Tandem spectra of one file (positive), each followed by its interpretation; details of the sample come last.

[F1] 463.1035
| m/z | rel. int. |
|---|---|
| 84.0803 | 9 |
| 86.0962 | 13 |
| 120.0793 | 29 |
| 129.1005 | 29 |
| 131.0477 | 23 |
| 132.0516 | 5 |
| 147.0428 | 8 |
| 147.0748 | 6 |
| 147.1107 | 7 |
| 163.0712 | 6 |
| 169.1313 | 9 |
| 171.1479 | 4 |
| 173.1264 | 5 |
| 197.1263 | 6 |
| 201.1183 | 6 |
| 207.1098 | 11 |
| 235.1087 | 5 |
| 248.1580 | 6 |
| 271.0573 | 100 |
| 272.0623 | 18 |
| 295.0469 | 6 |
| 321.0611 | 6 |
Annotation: Low-mass fragments fit 86.0962 C5H12N+, 84.0803 C5H10N+. Retention time: 3.3 min.

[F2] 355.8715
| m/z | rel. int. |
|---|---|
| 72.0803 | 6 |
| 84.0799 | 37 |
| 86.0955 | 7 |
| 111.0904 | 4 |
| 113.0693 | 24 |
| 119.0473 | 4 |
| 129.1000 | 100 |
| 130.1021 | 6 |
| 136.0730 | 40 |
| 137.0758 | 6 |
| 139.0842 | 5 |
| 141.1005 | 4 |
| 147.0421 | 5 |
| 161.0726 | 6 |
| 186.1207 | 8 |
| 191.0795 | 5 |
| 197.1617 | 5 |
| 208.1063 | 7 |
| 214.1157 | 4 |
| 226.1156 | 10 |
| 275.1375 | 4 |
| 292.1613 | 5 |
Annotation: Low-mass fragments fit 86.0955 C5H12N+, 84.0799 C5H10N+, 72.0803 C4H10N+. Commonly read as 84.0799 (lysine or pipecolate immonium), though other structures fit. Retention time: 3.3 min.

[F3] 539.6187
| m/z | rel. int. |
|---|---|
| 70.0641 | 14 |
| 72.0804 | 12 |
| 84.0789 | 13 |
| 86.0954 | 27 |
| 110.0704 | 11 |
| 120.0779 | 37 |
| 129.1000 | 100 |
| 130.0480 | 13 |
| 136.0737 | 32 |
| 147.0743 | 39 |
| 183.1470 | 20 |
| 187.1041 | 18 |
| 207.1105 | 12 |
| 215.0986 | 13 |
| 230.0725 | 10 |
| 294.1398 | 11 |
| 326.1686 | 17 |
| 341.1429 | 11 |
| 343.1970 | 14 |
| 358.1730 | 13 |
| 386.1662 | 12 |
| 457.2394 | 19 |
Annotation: Low-mass fragments fit 110.0704 C5H8N3+, 86.0954 C5H12N+, 72.0804 C4H10N+, 70.0641 C4H8N+. Commonly read as 86.0954 (leucine or isoleucine immonium), though other structures fit. Retention time: 3.3 min.

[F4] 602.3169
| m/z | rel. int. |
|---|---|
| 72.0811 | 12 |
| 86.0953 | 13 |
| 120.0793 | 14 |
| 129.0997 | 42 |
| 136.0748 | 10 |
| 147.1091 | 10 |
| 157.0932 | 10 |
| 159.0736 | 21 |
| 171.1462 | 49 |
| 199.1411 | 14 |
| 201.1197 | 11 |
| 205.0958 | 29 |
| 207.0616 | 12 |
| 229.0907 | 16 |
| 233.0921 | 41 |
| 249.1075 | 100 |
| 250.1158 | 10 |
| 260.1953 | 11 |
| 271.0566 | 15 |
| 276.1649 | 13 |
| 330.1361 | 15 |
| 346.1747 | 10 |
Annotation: Low-mass fragments fit 86.0953 C5H12N+, 72.0811 C4H10N+. Retention time: 3.3 min.

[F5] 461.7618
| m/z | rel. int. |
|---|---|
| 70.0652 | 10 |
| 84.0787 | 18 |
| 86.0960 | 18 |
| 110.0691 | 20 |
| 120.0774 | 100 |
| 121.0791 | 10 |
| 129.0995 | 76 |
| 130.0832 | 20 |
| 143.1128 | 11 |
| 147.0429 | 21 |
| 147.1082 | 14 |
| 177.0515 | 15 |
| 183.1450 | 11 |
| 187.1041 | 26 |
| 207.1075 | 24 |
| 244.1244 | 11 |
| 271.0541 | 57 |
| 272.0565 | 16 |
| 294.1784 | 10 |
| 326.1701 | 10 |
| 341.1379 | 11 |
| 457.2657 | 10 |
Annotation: Low-mass fragments fit 86.0960 C5H12N+, 70.0652 C4H8N+. Commonly read as 86.0960 (leucine or isoleucine immonium), though other structures fit. Retention time: 3.4 min.

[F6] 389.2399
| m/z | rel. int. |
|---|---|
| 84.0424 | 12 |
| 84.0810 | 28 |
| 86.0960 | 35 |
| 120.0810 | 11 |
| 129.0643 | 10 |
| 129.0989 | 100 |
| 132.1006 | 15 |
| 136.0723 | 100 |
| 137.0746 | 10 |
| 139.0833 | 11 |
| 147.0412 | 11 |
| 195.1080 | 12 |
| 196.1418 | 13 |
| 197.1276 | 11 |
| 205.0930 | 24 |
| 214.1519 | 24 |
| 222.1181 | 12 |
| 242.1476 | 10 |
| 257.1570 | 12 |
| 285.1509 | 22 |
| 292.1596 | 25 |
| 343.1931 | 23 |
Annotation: Low-mass fragments fit 86.0960 C5H12N+, 84.0810 C5H10N+. Commonly read as 86.0960 (leucine or isoleucine immonium), 84.0810 (lysine or pipecolate immonium), though other structures fit. Retention time: 3.4 min.

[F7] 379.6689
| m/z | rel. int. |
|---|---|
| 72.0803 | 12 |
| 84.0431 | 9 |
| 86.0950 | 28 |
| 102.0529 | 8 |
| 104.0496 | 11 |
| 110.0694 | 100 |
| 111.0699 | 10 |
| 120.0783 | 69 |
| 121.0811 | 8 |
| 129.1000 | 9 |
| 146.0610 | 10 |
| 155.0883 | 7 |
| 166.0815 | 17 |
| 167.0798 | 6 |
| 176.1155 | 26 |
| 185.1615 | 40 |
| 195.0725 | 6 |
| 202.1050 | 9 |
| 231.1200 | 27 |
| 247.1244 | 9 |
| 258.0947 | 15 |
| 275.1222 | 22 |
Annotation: Low-mass fragments fit 104.0496 C7H6N+, 72.0803 C4H10N+. Retention time: 3.5 min.

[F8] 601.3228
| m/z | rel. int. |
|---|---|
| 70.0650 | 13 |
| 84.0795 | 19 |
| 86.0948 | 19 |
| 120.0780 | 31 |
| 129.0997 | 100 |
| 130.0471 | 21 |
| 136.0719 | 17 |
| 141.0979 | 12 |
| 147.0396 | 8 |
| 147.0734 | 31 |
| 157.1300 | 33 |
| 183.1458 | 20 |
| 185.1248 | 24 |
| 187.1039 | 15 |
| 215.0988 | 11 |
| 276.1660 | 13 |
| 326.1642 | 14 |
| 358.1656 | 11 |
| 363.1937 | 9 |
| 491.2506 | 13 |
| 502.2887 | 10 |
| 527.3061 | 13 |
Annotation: Low-mass fragments fit 84.0795 C5H10N+, 70.0650 C4H8N+. Commonly read as 84.0795 (lysine or pipecolate immonium), though other structures fit. Retention time: 3.5 min.

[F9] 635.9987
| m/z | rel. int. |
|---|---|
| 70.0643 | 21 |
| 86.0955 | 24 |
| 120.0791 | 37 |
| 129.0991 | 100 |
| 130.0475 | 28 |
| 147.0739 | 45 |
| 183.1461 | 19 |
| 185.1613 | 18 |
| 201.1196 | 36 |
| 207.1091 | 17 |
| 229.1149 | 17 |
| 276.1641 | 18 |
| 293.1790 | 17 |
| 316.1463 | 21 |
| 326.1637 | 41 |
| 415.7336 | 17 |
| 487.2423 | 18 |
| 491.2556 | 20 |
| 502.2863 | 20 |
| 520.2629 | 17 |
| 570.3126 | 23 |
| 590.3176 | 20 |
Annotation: Low-mass fragments fit 86.0955 C5H12N+, 70.0643 C4H8N+. Commonly read as 86.0955 (leucine or isoleucine immonium), 70.0643 (proline immonium), though other structures fit. Retention time: 3.5 min.

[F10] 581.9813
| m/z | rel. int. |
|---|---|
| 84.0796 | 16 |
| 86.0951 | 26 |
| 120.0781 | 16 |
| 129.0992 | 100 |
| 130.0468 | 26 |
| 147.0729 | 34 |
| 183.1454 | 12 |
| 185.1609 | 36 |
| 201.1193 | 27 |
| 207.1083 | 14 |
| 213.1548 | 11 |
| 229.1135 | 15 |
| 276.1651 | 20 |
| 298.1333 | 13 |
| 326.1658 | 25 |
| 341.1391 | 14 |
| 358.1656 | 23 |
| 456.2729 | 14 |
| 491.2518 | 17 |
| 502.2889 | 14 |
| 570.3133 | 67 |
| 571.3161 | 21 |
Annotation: Low-mass fragments fit 84.0796 C5H10N+. Commonly read as 84.0796 (lysine or pipecolate immonium), though other structures fit. Retention time: 3.5 min.

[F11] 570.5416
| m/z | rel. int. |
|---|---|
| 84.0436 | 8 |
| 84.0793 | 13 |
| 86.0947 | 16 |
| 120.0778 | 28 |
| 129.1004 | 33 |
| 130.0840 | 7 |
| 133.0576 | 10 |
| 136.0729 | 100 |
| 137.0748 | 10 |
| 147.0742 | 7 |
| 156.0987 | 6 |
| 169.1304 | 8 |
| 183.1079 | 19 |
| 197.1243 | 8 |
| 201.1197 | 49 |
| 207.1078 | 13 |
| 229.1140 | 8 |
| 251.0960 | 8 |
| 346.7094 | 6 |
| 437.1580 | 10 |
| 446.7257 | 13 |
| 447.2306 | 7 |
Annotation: Unknown. Retention time: 3.5 min.

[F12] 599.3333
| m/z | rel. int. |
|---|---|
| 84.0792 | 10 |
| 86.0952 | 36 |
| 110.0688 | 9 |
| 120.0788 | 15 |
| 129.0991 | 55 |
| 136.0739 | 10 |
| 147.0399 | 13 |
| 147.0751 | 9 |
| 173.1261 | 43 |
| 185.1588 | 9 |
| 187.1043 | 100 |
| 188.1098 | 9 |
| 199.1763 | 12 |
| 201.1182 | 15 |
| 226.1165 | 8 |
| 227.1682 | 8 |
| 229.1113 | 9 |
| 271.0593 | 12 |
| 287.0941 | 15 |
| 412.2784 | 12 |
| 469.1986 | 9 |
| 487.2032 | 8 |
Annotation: Low-mass fragments fit 147.0751 C5H11N2O3+, 86.0952 C5H12N+. Commonly read as 86.0952 (leucine or isoleucine immonium), though other structures fit. Retention time: 3.6 min.

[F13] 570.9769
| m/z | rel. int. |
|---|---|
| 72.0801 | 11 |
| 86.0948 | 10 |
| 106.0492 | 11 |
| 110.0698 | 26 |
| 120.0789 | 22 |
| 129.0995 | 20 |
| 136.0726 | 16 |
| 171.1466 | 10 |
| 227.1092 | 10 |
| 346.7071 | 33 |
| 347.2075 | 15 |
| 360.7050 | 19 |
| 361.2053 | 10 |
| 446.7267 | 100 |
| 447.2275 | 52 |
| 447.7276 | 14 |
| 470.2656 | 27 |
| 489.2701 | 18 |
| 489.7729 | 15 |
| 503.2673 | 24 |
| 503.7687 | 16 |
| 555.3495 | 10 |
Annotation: Low-mass fragments fit 106.0492 C3H8NO3+, 72.0801 C4H10N+. Retention time: 3.6 min.

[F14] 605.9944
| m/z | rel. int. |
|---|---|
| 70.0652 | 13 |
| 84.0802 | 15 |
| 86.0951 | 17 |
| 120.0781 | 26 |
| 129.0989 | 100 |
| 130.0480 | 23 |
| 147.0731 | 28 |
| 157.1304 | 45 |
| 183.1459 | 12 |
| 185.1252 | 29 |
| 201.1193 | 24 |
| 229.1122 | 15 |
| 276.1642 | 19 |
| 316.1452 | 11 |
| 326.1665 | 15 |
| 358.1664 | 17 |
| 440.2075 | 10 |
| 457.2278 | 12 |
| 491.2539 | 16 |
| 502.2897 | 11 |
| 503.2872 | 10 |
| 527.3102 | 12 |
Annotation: Low-mass fragments fit 84.0802 C5H10N+, 70.0652 C4H8N+. Commonly read as 84.0802 (lysine or pipecolate immonium), though other structures fit. Retention time: 3.6 min.

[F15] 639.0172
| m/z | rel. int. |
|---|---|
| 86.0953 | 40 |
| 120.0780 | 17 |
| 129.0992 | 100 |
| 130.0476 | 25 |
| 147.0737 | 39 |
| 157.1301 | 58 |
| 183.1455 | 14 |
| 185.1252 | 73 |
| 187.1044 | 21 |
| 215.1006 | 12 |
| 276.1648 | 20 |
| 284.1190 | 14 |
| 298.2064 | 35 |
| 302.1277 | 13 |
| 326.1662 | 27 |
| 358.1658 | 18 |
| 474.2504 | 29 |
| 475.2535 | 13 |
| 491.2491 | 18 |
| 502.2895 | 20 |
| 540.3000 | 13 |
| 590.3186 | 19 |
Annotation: Low-mass fragments fit 86.0953 C5H12N+. Commonly read as 86.0953 (leucine or isoleucine immonium), though other structures fit. Retention time: 3.7 min.

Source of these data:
Sample origin: Solanum tuberosum
Acquired on: maXis
Preparation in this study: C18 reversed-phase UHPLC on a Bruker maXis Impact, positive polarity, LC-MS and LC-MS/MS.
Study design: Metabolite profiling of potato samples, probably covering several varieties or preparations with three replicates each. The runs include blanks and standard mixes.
Sample metadata: method: C18 RP-UHPLC, positive mode, maXis Impact
Study: Food potato 2018
MassIVE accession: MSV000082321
